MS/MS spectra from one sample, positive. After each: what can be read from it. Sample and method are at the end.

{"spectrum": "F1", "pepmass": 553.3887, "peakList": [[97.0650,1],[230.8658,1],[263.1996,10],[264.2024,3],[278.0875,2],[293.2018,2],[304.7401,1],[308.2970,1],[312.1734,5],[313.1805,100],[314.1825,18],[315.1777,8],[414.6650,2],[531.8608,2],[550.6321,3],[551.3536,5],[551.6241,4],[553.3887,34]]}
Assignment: Tentative composition C30H58NaO5S+. tR 657 s.
Ranked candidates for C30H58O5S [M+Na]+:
Didodecyl 3,3'-sulphinylbispropionate, CCCCCCCCCCCCOC(=O)CC[S+]([O-])CCC(=O)OCCCCCCCCCCCC 37%
something else 63%
Peak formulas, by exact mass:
263.1996 = C17H27O2+
553.3887 = C30H58NaO5S+ (precursor)

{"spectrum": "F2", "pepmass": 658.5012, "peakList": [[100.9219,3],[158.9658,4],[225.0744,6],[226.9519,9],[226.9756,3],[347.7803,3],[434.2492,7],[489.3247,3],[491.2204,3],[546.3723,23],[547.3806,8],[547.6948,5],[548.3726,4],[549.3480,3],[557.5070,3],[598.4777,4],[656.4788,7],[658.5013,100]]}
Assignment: Neutral losses: C2H4O2 to 598.4777. tR 691 s.

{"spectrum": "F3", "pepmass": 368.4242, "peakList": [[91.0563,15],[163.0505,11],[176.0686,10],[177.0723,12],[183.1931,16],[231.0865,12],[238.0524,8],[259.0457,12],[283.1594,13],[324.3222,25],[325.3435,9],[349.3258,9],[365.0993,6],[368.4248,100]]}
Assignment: Tentative composition C25H54N+. This scan alone may not settle the call. Some main peaks are unassigned, so the spectrum may be mixed. tR 694 s.

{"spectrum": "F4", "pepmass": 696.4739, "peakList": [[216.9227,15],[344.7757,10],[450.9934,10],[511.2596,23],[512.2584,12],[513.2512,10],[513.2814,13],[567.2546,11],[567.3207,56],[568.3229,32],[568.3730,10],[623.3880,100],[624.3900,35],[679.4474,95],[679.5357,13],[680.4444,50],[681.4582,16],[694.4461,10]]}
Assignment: Neutral losses: NH3 to 679.4474. tR 701 s.

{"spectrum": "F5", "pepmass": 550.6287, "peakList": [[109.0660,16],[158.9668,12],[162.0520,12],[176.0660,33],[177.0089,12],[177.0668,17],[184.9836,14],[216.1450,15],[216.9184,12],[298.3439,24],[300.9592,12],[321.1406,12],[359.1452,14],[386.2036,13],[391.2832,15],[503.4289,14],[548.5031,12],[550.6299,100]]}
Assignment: Tentative composition C38H80N+. Some main peaks are unassigned, so the spectrum may be mixed. tR 776 s.

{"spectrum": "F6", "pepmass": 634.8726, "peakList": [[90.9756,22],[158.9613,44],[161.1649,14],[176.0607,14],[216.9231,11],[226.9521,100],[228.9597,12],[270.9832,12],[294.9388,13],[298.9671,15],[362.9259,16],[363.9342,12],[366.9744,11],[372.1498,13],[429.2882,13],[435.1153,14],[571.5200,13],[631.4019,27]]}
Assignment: Reads as inorganic or metal-containing ion. This scan alone may not settle the call. tR 789 s.

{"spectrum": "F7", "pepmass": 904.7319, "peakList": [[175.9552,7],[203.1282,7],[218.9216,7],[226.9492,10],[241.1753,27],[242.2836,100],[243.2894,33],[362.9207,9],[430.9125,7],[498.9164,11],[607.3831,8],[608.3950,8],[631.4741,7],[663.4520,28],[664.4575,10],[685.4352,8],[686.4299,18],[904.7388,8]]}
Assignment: Tentative composition C58H98NO6+. This scan alone may not settle the call. tR 790 s.

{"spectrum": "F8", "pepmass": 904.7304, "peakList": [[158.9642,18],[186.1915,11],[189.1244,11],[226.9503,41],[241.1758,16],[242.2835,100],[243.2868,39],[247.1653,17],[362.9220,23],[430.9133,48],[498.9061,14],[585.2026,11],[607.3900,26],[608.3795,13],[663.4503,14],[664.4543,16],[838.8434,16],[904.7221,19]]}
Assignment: Tentative composition C58H98NO6+. This scan alone may not settle the call. Some main peaks are unassigned, so the spectrum may be mixed. tR 794 s.

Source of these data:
Organism listed for the study: Homo sapiens
Mass spectrometer: maXis
Preparation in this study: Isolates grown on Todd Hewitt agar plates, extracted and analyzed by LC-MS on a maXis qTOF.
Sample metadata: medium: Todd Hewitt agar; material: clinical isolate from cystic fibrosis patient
Study: CF Strains Todd Hewitt Agar
